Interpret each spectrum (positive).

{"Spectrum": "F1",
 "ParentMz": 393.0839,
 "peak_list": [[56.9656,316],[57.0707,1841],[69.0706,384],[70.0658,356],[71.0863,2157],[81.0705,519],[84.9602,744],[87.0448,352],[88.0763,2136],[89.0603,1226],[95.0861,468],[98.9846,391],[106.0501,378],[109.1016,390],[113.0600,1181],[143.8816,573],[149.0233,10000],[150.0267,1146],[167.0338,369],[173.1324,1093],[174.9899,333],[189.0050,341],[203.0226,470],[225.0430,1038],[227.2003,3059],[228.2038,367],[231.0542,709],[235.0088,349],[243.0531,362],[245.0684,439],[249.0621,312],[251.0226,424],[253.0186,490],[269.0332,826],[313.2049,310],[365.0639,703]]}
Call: Low-mass fragments fit 113.0600 C6H9O2+, 89.0603 C4H9O2+, 88.0763 C4H10NO+, 81.0705 C6H9+, 71.0863 C5H11+, 57.0707 C4H9+. Eluted at 1270 s.

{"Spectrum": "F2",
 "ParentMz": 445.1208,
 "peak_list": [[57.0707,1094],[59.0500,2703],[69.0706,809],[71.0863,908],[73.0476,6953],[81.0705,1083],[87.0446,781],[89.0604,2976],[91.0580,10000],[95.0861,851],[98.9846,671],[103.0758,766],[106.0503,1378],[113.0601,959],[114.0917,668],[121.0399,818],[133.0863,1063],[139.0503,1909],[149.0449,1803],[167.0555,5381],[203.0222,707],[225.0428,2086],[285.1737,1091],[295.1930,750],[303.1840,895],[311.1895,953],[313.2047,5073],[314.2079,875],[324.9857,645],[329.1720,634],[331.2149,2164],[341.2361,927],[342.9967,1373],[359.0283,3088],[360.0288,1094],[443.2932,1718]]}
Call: Reads as siloxane background ion. A better scan would help confirm this. Estimated probability 0.92. Eluted at 1271 s.

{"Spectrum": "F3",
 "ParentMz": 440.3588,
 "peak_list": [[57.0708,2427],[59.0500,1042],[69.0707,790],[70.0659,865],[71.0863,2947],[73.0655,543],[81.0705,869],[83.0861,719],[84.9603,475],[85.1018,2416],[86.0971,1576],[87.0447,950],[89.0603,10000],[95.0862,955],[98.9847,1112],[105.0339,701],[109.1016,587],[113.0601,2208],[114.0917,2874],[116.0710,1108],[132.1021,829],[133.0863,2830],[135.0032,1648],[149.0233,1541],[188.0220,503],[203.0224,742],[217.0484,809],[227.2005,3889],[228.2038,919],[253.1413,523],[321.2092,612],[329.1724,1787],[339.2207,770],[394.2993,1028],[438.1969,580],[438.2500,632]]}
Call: Low-mass fragments fit 133.0863 C6H13O3+, 132.1021 C6H14NO2+, 116.0710 C5H10NO2+, 114.0917 C6H12NO+, 113.0601 C6H9O2+, 109.1016 C8H13+, 95.0862 C7H11+, 89.0603 C4H9O2+, 87.0447 C4H7O2+, 86.0971 C5H12N+, 85.1018 C6H13+, 83.0861 C6H11+, 81.0705 C6H9+, 73.0655 C4H9O+, 71.0863 C5H11+, 70.0659 C4H8N+, 69.0707 C5H9+, 59.0500 C3H7O+. Eluted at 1272 s.

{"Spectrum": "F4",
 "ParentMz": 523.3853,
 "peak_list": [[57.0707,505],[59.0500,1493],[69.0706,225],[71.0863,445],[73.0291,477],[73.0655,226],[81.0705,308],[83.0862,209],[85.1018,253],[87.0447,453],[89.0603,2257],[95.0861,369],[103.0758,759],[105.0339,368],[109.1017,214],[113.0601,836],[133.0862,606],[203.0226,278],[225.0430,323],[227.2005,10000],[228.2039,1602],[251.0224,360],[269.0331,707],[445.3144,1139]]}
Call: Low-mass fragments fit 133.0862 C6H13O3+, 113.0601 C6H9O2+, 103.0758 C5H11O2+, 89.0603 C4H9O2+, 59.0500 C3H7O+, 57.0707 C4H9+. Eluted at 1271 s.

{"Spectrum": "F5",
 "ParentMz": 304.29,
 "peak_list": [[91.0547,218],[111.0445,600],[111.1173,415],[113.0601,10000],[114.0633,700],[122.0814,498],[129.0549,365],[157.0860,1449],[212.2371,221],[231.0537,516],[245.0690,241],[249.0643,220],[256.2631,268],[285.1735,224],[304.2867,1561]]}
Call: Unassigned. Eluted at 1271 s.

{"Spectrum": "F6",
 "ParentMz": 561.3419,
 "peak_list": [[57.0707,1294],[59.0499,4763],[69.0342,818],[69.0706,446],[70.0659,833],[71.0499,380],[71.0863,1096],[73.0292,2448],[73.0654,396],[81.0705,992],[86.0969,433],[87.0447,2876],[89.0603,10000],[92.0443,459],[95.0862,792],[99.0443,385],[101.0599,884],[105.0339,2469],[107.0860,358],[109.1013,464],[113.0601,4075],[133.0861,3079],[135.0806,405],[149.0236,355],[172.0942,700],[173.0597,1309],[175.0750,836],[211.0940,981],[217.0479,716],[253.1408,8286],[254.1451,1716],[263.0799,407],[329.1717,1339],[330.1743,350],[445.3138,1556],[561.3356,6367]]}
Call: Low-mass fragments fit 133.0861 C6H13O3+, 113.0601 C6H9O2+, 101.0599 C5H9O2+, 95.0862 C7H11+, 89.0603 C4H9O2+, 87.0447 C4H7O2+, 81.0705 C6H9+, 73.0292 C3H5O2+, 71.0863 C5H11+, 70.0659 C4H8N+, 69.0342 C4H5O+, 59.0499 C3H7O+, 57.0707 C4H9+. Eluted at 1274 s.

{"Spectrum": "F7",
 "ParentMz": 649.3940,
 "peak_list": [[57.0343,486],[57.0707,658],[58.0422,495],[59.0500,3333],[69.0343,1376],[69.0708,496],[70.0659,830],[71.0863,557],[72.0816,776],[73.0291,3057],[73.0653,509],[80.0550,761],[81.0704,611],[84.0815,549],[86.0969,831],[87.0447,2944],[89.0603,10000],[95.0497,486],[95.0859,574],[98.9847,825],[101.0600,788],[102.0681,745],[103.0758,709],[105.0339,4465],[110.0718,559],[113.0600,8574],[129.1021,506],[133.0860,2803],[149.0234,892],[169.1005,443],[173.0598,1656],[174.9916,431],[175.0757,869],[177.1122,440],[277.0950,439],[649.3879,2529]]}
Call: Low-mass fragments fit 113.0600 C6H9O2+, 110.0718 C5H8N3+, 103.0758 C5H11O2+, 101.0600 C5H9O2+, 95.0859 C7H11+, 89.0603 C4H9O2+, 87.0447 C4H7O2+, 86.0969 C5H12N+, 84.0815 C5H10N+, 81.0704 C6H9+, 73.0653 C4H9O+, 73.0291 C3H5O2+, 72.0816 C4H10N+, 71.0863 C5H11+, 70.0659 C4H8N+, 69.0343 C4H5O+, 59.0500 C3H7O+, 57.0707 C4H9+. Eluted at 1272 s.

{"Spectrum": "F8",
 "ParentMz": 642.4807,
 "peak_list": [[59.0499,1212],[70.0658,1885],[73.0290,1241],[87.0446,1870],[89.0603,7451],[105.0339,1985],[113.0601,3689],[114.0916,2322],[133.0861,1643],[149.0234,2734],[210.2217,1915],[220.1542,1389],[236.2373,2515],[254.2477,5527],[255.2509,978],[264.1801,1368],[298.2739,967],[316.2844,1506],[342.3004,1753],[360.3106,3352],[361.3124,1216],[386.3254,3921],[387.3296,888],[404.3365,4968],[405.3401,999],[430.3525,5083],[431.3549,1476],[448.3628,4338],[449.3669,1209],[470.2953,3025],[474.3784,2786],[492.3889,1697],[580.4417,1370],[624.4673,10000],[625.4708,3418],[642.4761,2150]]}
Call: Low-mass fragments fit 133.0861 C6H13O3+, 114.0916 C6H12NO+, 113.0601 C6H9O2+, 89.0603 C4H9O2+, 87.0446 C4H7O2+, 73.0290 C3H5O2+, 70.0658 C4H8N+, 59.0499 C3H7O+. Eluted at 1270 s.

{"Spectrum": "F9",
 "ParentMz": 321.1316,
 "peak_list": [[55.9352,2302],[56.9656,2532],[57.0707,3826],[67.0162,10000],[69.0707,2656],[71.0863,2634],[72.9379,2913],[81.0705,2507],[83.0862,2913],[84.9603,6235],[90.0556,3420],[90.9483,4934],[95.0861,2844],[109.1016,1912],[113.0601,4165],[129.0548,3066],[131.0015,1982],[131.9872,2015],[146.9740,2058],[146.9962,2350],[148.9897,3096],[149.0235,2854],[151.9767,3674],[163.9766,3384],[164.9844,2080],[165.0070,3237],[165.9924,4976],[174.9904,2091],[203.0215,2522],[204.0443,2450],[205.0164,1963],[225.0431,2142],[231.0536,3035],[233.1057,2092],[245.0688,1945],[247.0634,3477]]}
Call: Low-mass fragments fit 129.0548 C6H9O3+, 113.0601 C6H9O2+, 109.1016 C8H13+, 95.0861 C7H11+, 90.0556 C3H8NO2+, 83.0862 C6H11+, 81.0705 C6H9+, 71.0863 C5H11+, 69.0707 C5H9+. Eluted at 1273 s.

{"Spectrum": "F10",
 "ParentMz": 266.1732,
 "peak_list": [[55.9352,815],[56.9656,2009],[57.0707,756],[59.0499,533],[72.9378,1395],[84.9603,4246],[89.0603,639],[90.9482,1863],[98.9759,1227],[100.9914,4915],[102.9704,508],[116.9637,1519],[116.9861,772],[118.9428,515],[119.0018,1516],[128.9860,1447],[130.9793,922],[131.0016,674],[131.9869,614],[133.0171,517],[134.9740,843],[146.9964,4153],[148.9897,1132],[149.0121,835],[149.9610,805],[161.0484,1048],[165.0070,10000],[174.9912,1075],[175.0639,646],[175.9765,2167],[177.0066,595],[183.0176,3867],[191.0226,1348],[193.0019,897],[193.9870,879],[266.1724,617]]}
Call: Low-mass fragments fit 89.0603 C4H9O2+, 59.0499 C3H7O+, 57.0707 C4H9+. Eluted at 1273 s.

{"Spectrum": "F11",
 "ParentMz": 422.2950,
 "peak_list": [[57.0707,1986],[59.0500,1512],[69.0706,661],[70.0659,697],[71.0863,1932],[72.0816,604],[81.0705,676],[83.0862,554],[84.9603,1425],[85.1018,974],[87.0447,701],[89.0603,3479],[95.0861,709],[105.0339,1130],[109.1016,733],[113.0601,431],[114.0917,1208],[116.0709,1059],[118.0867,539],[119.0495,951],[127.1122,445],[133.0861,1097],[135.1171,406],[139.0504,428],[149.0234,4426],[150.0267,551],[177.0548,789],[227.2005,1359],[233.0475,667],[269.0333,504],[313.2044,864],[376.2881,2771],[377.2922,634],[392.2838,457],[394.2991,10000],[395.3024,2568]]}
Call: Low-mass fragments fit 133.0861 C6H13O3+, 118.0867 C5H12NO2+, 116.0709 C5H10NO2+, 114.0917 C6H12NO+, 109.1016 C8H13+, 95.0861 C7H11+, 89.0603 C4H9O2+, 87.0447 C4H7O2+, 85.1018 C6H13+, 83.0862 C6H11+, 81.0705 C6H9+, 72.0816 C4H10N+, 71.0863 C5H11+, 70.0659 C4H8N+, 69.0706 C5H9+, 59.0500 C3H7O+, 57.0707 C4H9+. Eluted at 1273 s.

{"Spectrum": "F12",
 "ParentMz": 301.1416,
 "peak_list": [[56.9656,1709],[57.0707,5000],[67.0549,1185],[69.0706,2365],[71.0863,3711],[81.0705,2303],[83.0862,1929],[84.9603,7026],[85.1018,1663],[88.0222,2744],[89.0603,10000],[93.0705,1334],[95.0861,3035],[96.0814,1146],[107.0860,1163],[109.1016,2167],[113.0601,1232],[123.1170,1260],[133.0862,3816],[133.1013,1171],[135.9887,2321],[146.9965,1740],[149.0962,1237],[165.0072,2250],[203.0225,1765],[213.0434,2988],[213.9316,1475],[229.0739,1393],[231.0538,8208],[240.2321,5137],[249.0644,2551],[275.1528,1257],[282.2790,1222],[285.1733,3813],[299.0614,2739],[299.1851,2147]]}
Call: Low-mass fragments fit 133.1013 C10H13+, 133.0862 C6H13O3+, 123.1170 C9H15+, 113.0601 C6H9O2+, 109.1016 C8H13+, 107.0860 C8H11+, 96.0814 C6H10N+, 95.0861 C7H11+, 93.0705 C7H9+, 89.0603 C4H9O2+, 85.1018 C6H13+, 83.0862 C6H11+, 81.0705 C6H9+, 71.0863 C5H11+, 69.0706 C5H9+, 67.0549 C5H7+. Eluted at 1273 s.

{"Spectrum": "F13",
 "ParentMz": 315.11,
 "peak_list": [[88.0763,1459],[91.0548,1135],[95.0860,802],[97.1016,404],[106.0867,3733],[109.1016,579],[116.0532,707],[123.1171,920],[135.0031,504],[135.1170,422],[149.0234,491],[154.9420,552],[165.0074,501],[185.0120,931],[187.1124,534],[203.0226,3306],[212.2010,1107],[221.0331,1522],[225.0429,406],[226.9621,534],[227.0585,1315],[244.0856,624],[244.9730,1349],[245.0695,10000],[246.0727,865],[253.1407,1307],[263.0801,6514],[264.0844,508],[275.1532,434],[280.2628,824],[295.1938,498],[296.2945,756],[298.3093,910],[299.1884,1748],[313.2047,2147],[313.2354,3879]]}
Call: Low-mass fragments fit 123.1171 C9H15+, 109.1016 C8H13+, 106.0867 C4H12NO2+, 95.0860 C7H11+, 91.0548 C7H7+, 88.0763 C4H10NO+. Eluted at 1270 s.

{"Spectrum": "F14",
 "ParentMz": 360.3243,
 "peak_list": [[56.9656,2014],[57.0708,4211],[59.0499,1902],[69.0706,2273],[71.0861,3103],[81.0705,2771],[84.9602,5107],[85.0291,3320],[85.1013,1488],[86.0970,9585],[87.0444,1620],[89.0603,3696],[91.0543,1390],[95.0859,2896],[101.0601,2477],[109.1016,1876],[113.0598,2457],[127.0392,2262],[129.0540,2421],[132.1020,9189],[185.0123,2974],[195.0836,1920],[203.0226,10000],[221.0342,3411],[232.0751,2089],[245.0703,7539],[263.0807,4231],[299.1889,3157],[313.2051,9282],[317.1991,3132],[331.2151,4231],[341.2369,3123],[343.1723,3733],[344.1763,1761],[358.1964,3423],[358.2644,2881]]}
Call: Low-mass fragments fit 127.0392 C6H7O3+, 113.0598 C6H9O2+, 109.1016 C8H13+, 101.0601 C5H9O2+, 95.0859 C7H11+, 91.0543 C7H7+, 89.0603 C4H9O2+, 87.0444 C4H7O2+, 86.0970 C5H12N+, 85.1013 C6H13+, 85.0291 C4H5O2+, 81.0705 C6H9+, 71.0861 C5H11+, 69.0706 C5H9+, 59.0499 C3H7O+. Eluted at 1273 s.

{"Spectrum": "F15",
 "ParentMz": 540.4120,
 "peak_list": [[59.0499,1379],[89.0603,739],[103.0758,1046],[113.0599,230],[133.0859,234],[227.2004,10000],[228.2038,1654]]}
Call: Low-mass fragments fit 103.0758 C5H11O2+, 89.0603 C4H9O2+, 59.0499 C3H7O+. Eluted at 1272 s.

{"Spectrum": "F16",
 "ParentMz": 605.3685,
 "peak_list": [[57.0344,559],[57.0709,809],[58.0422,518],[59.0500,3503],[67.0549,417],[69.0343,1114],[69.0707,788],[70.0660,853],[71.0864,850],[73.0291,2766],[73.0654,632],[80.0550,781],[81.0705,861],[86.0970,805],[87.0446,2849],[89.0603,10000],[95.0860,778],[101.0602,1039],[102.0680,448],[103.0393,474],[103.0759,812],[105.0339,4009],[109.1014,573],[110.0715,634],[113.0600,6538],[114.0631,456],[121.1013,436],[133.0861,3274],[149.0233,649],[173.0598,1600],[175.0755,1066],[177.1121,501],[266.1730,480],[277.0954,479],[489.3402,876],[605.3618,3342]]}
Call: Low-mass fragments fit 133.0861 C6H13O3+, 113.0600 C6H9O2+, 110.0715 C5H8N3+, 109.1014 C8H13+, 103.0759 C5H11O2+, 101.0602 C5H9O2+, 95.0860 C7H11+, 89.0603 C4H9O2+, 87.0446 C4H7O2+, 86.0970 C5H12N+, 81.0705 C6H9+, 73.0654 C4H9O+, 73.0291 C3H5O2+, 71.0864 C5H11+, 70.0660 C4H8N+, 69.0707 C5H9+, 69.0343 C4H5O+, 59.0500 C3H7O+. Eluted at 1274 s.

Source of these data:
Source: Theonella swinhoei
Instrument: Q Exactive
Preparation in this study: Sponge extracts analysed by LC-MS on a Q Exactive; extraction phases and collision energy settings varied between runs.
Title: Theonella swinhoei (white chemotype)
